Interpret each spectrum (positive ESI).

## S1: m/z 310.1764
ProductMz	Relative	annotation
310.176	100	C15H24N3O4+ precursor
213.125	60	C10H17N2O3+ (loss of C5H7NO)
195.112	14	C10H15N2O2+
126.055	12	C6H8NO2+
116.071	7	C5H10NO2+
166.090	7
167.116	6
162.059	6
197.128	6	C10H17N2O2+
169.133	5	C9H17N2O+
267.063	5
120.080	5	C8H10N+
214.133	4
261.992	4
-> Ion formula probably C15H24N3O4+. tR 33 s.
Chance of each structure for C15H23N3O4 [M+H]+: Pro-Pro-Pro, O=C(O)C1CCCN1C(=O)C1CCCN1C(=O)C1CCCN1 (0.39); something else (0.61)

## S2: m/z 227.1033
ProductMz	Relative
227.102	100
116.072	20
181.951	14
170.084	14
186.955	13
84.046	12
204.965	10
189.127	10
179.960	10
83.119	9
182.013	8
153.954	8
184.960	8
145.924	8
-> Composition C10H15N2O4+; not identified further. This scan alone may not settle the call. tR 34 s.

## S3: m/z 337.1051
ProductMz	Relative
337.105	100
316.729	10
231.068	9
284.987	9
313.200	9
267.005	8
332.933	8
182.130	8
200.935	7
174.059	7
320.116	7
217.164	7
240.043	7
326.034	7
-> Ion formula probably C18H18NaO5+. Another ion of the same compound would help confirm this. tR 35 s.

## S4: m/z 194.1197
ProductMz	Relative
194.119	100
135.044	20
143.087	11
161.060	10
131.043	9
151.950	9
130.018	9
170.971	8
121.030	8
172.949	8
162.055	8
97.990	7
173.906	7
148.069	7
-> Ion formula probably C11H16NO2+. This scan alone may not settle the call. tR 38 s.

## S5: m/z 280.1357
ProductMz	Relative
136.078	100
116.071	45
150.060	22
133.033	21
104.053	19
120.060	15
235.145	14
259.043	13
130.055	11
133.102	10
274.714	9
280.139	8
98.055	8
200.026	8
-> Formula candidates: C15H22NO2S+ (score 0.09, explains 53%). By mass alone: 116.071 C5H10NO2+. tR 39 s.

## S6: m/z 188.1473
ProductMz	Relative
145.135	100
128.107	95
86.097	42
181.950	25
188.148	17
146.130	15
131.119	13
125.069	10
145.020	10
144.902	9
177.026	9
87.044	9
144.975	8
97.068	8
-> By mass alone: 86.097 C5H12N+. Possible markers: 86.097 (leucine or isoleucine immonium). tR 45 s.

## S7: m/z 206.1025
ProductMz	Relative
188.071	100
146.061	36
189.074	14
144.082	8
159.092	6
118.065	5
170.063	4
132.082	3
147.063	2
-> No confident match or formula. tR 56 s.

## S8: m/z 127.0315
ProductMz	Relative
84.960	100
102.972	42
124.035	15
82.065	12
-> Likely inorganic or metal-containing ion. This scan alone may not settle the call. tR 61 s.

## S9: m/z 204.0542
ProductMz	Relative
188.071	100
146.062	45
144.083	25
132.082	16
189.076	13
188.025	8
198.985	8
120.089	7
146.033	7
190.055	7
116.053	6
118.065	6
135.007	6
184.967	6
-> Reads as calcium adduct ion (CaC6H14NO4+). tR 62 s.

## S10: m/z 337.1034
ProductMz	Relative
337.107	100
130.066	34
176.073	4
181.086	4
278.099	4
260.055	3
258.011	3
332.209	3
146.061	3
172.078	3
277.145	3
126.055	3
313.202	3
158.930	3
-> Ion formula probably C18H18NaO5+. Another ion of the same compound would help confirm this. tR 67 s.

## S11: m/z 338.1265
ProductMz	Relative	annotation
130.066	100	C9H8N+
281.146	13
113.013	10
276.075	9
181.162	9
86.095	8	C5H12N+
157.076	8
325.669	7
336.140	7
103.889	7
331.217	7
130.045	7
234.858	7
257.033	7
-> Ion formula probably C16H20NO7+. This scan alone may not settle the call. tR 69 s.

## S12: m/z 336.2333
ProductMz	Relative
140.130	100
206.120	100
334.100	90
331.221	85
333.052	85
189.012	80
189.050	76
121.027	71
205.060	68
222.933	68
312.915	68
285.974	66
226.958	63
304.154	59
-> Ion formula probably C18H30N3O3+. This scan alone may not settle the call. Much of the strong signal is not assigned to this ion. tR 77 s.

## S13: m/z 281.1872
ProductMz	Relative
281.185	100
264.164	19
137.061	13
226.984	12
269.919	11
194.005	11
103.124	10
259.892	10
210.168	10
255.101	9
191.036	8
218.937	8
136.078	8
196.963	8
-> Composition C15H25N2O3+; not identified further. This scan alone may not settle the call. tR 80 s.

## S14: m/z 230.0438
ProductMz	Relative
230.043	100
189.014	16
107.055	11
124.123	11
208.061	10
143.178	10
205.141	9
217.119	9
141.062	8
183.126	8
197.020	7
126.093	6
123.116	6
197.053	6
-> Composition C10H9NNaO4+; not identified further. Another ion of the same compound would help confirm this. tR 88 s.

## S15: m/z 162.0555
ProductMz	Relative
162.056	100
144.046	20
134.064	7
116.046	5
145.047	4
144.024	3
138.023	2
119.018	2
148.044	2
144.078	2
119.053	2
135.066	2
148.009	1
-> Composition C9H8NO2+; not identified further. This scan alone may not settle the call. tR 89 s.

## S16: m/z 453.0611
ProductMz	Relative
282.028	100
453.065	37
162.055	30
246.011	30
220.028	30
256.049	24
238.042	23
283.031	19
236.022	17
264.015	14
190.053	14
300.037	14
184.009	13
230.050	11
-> Formula candidates: C18H17N2O10S+ (score 0.16, explains 93%). tR 91 s.

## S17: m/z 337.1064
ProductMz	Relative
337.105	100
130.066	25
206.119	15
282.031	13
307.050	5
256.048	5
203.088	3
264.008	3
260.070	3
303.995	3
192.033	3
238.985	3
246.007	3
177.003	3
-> Ion formula probably C18H18NaO5+. Another ion of the same compound would help confirm this. tR 97 s.

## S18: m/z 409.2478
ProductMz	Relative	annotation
409.247	100	C20H33N4O5+ precursor
312.194	35	C15H26N3O4+ (loss of C5H7NO)
215.139	22	C10H19N2O3+
313.194	7	C19H25N2O2+ (loss of CH8N2O3)
195.108	7	C5H15N4O4+
323.777	4
380.655	4
359.241	4
339.213	3
272.004	3
283.035	3
217.151	3
219.015	3
359.216	3
-> Ion formula probably C20H33N4O5+. This scan alone may not settle the call. tR 97 s.

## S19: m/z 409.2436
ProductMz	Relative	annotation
409.244	100	C20H33N4O5+ precursor
215.142	32
312.189	22
195.113	15	C10H15N2O2+
313.191	6
282.029	5
126.058	5
202.091	4
312.149	4
359.044	3
341.036	3
238.052	3
339.214	3
127.095	3
-> Likely formula C20H32N4O5 ([M+H]+, ion C20H33N4O5+). Class: Polypeptides. This scan alone may not settle the call. tR 98 s.
Chance of each structure for C20H32N4O5 [M+H]+: CC(C)C(NC(=O)C1CCCN1C(=O)C1CCCN1C(=O)C1CCCN1)C(=O)O (in silico) (0.19); something else (0.81)

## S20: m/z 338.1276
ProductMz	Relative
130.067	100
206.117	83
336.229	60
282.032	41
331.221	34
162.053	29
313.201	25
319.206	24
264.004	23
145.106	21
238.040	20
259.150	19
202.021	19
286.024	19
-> Ion formula probably C16H20NO7+. This scan alone may not settle the call. tR 99 s.

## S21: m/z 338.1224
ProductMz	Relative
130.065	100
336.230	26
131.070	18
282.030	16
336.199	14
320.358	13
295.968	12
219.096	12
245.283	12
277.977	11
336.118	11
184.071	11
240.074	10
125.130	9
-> Ion formula probably C16H20NO7+. This scan alone may not settle the call. tR 99 s.

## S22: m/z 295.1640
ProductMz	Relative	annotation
136.076	100	C8H10NO+
150.080	27
295.164	25	C15H23N2O4+ precursor
137.077	12
234.155	11
188.118	10
210.901	10
154.997	9
189.048	8
212.034	8
232.135	8	C14H18NO2+ (loss of CH5NO2)
265.912	7
118.064	7
278.142	7	C15H20NO4+ (loss of NH3)
-> Likely formula C15H22N2O4 ([M+H]+, ion C15H23N2O4+). Class: Carboxylic acids and derivatives. This scan alone may not settle the call. tR 111 s.
Chance of each structure for C15H22N2O4 [M+H]+: H-Tyr-Ile-OH, CCC(C)C(NC(=O)C(N)Cc1ccc(O)cc1)C(=O)O (0.13); H-Tyr-Leu-OH, CC(C)CC(NC(=O)C(N)Cc1ccc(O)cc1)C(=O)O (0.06); CCCCC(NC(=O)C(N)Cc1ccc(O)cc1)C(=O)O (0.03); something else (0.78)

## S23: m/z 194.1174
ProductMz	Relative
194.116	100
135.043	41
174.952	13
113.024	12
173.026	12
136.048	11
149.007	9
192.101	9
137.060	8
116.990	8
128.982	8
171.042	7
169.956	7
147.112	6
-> Ion formula probably C11H16NO2+. This scan alone may not settle the call. tR 119 s.

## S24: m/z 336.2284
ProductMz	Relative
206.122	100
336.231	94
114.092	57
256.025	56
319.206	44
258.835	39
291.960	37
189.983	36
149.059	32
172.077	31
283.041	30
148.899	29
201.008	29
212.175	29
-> Ion formula probably C18H30N3O3+. This scan alone may not settle the call. Much of the strong signal is not assigned to this ion. tR 119 s.

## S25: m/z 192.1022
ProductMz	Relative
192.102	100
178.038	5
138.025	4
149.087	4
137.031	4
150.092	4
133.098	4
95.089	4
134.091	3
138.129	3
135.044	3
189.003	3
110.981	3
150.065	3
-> Composition C11H14NO2+; not identified further. This scan alone may not settle the call. tR 122 s.

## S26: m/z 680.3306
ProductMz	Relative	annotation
204.087	100	C8H14NO5+
205.093	33
126.055	32	C6H8NO2+
138.053	30
144.068	25
186.077	22	C8H12NO4+
187.112	19	C13H15O+
168.072	14
554.926	13
355.199	12	C15H31O9+
466.222	11
540.599	11
594.396	11
397.357	11
-> Ion formula probably C34H50NO13+. tR 123 s.

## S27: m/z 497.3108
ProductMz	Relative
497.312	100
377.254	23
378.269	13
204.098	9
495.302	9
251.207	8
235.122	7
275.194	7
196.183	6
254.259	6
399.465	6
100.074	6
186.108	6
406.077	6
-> No confident match or formula. tR 126 s.

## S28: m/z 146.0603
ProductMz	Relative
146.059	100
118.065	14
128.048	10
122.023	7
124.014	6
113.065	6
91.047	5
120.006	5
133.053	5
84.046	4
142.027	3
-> Composition C9H8NO+; not identified further. May be an in-source fragment. tR 127 s.

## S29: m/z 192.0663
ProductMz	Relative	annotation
146.061	100	C9H8NO+ (loss of CH2O2)
174.056	38	C10H8NO2+ (loss of H2O)
192.066	17	C10H10NO3+ precursor
147.065	8
128.050	7	C9H6N+ (loss of CH2O2 + H2O)
132.045	4
-> Likely (2-oxo-2,3-dihydro-1H-indol-3-yl)acetic acid, O=C(O)CC1C(O)=Nc2ccccc21 (C10H9NO3, [M+H]+). tR 128 s.
Chance of each structure for C10H9NO3 [M+H]+: (2-oxo-2,3-dihydro-1H-indol-3-yl)acetic acid, O=C(O)CC1C(O)=Nc2ccccc21 (0.78); 4-hydroxy-1,2-dihydroquinoline-2-carboxylic acid, O=C(O)C1C=C(O)c2ccccc2N1 (0.03); something else (0.19)

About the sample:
Organism: Homo sapiens
Acquired on: impact
Preparation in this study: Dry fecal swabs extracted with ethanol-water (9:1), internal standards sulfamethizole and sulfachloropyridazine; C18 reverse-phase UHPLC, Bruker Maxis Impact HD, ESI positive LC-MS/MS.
This injection: time: day 2; clinical group: healthy; material: feces; extract: ethanol-water (9:1); method: C18 reverse phase, ESI positive, Maxis Impact HD
Title: Malawi Legume Study
Tags: Stool, metabolomics
MassIVE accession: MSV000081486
